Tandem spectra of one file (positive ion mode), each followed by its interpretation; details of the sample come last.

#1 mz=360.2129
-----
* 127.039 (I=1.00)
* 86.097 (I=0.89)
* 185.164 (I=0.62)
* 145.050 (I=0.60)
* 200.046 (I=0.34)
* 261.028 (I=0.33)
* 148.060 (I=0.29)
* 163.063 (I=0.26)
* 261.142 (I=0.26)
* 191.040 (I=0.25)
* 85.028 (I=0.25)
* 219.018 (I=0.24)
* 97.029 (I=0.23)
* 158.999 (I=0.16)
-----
Best ion formula, uncertain: C16H30N3O6+. Confidence 0.55. RT = 0.5 min.
Possible structures for C16H29N3O6 [M+H]+ (probability): Leu-Val-Glu, CC(C)CC(N)C(=O)NC(C(=O)NC(CCC(=O)O)C(=O)O)C(C)C (0.10); Val-Leu-Glu, CC(C)CC(NC(=O)C(N)C(C)C)C(=O)NC(CCC(=O)O)C(=O)O (0.07); Ile-Val-Glu, CCC(C)C(N)C(=O)NC(C(=O)NC(CCC(=O)O)C(=O)O)C(C)C (0.07); Val-Ile-Glu, CCC(C)C(NC(=O)C(N)C(C)C)C(=O)NC(CCC(=O)O)C(=O)O (0.03); not listed (0.73)
Peaks: 85.028 = C4H5O2+; 86.097 = C5H12N+; 97.029 = C5H5O2+; 127.039 = C6H7O3+; 145.050 = C6H9O4+; 148.060 = C5H10NO4+; 163.063 = C9H9NO2+•; 185.164 = C10H21N2O+

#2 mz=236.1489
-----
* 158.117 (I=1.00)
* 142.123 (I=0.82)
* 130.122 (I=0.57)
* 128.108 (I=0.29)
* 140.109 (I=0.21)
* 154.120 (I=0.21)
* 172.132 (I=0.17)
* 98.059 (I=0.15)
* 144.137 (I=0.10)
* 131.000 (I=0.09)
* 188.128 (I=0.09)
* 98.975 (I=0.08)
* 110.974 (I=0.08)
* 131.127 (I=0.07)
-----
C10H22NO5+; most likely C10H21NO5 as [M+H]+. No structure assigned. Confidence 0.88. RT = 0.6 min.
Possible structures for C10H21NO5 [M+H]+ (probability): CC(C)CC(NCC(O)C(O)CO)C(=O)O (0.25); 2-(butylamino)-3,4,5,6-tetrahydroxyhexanal, CCCCNC(C=O)C(O)C(O)C(O)CO (0.16); not listed (0.59)
Peaks: 98.059 = C5H8NO+; 128.108 = C7H14NO+; 130.122 = C7H16NO+; 158.117 = C8H16NO2+ (loss of C2H6O3); 172.132 = C9H18NO2+ (loss of CH2O2 + H2O); 188.128 = C9H18NO3+ (loss of CH4O2)

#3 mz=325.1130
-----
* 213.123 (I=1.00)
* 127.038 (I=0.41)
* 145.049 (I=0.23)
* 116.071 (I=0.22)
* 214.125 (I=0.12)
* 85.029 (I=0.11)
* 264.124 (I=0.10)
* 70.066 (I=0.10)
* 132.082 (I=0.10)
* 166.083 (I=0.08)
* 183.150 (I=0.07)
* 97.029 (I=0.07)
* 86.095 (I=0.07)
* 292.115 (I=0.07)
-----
Composition C12H21O10+; not identified further. Some main peaks are unassigned, so the spectrum may be mixed. RT = 0.6 min

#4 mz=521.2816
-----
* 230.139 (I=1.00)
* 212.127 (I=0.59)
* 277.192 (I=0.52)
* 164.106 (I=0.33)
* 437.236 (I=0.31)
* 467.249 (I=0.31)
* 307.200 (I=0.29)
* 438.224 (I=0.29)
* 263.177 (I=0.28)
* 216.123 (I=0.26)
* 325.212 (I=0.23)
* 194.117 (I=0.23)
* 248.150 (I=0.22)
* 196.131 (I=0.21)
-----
C22H41N4O10+; most likely C22H40N4O10 as [M+H]+. No structure assigned. Class: Carboxylic acids and derivatives. Confidence 0.89. RT = 0.7 min.
Peaks: 164.106 = C10H14NO+; 194.117 = C11H16NO2+; 196.131 = C9H16N4O+•; 212.127 = C11H18NO3+; 216.123 = C10H18NO4+; 230.139 = C11H20NO4+; 248.150 = C11H22NO5+; 277.192 = C16H25N2O2+; 307.200 = C17H27N2O3+; 325.212 = C17H29N2O4+; 438.224 = C21H32N3O7+ (loss of CH9NO3); 467.249 = C22H35N4O7+ (loss of 3 H2O)

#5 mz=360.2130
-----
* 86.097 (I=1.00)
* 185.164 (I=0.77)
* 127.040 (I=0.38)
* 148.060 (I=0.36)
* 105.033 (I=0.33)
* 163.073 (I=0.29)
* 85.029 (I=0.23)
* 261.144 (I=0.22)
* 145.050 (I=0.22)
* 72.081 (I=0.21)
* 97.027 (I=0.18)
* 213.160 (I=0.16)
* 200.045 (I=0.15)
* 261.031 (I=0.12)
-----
C16H30N3O6+; most likely C16H29N3O6 as [M+H]+. No structure assigned. Confidence 0.94. RT = 0.8 min.
Possible structures for C16H29N3O6 [M+H]+ (probability): Leu-Val-Glu, CC(C)CC(N)C(=O)NC(C(=O)NC(CCC(=O)O)C(=O)O)C(C)C (0.07); Ile-Val-Glu, CCC(C)C(N)C(=O)NC(C(=O)NC(CCC(=O)O)C(=O)O)C(C)C (0.04); not listed (0.89)
Peaks: 72.081 = C4H10N+; 85.029 = C4H5O2+; 86.097 = C5H12N+; 97.027 = C5H5O2+; 105.033 = C7H5O+; 127.040 = C6H7O3+; 145.050 = C6H9O4+; 148.060 = C5H10NO4+; 163.073 = C8H9N3O+•; 185.164 = C10H21N2O+; 213.160 = C11H21N2O2+; 261.144 = C11H21N2O5+ (loss of C5H9NO)

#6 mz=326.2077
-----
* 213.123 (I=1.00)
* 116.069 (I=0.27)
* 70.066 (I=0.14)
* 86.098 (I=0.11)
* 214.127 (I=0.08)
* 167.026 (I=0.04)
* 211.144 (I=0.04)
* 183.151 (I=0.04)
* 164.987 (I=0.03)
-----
Tentatively Ile-Pro-Pro, CCC(C)C(N)C(=O)N1CCCC1C(=O)N1CCCC1C(=O)O or a related isomer (C16H27N3O4, [M+H]+). Class: Polypeptides. Confidence 0.52. RT = 1.1 min.
Possible structures for C16H27N3O4 [M+H]+ (probability): Ile-Pro-Pro, CCC(C)C(N)C(=O)N1CCCC1C(=O)N1CCCC1C(=O)O (0.34); Leu-Pro-Pro, CC(C)CC(N)C(=O)N1CCCC1C(=O)N1CCCC1C(=O)O (0.30); not listed (0.36)
Peaks: 70.066 = C4H8N+; 116.069 = C5H10NO2+; 211.144 = C11H19N2O2+; 213.123 = C10H17N2O3+

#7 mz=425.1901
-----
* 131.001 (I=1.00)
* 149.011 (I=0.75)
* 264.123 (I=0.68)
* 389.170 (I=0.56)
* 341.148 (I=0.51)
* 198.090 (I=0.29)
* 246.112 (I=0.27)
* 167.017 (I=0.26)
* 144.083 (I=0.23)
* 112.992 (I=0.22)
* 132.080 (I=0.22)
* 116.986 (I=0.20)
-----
Precursor loses 2 H2O to 389.170. By mass alone: 132.080 C9H10N+. RT = 2.6 min

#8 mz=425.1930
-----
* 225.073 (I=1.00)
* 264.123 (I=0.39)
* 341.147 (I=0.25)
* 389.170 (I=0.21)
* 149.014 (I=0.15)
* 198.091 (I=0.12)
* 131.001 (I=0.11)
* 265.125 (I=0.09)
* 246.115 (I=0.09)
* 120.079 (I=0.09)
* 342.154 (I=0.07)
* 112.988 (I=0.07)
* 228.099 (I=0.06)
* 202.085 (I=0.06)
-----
Best ion formula, uncertain: C20H29N2O8+. This scan alone may not settle the call. RT = 2.8 min

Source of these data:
Source given for the study: food metagenome
Mass spectrometer: maXis
Study design: A survey of commercially available and homemade beverages (beer, wine, spirits, coffee, tea, milk, juices, soda, kombucha) profiled by untargeted LC-MS/MS for a global foodomics reference. Samples are different beverage types without designed replicates or interventions.
Material: yogurt drink
Beverage category: milk
Extract: ethanol extraction
Method: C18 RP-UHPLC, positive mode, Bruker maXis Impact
Data set: GFOP beverage
Keywords: food, beverage
Accession: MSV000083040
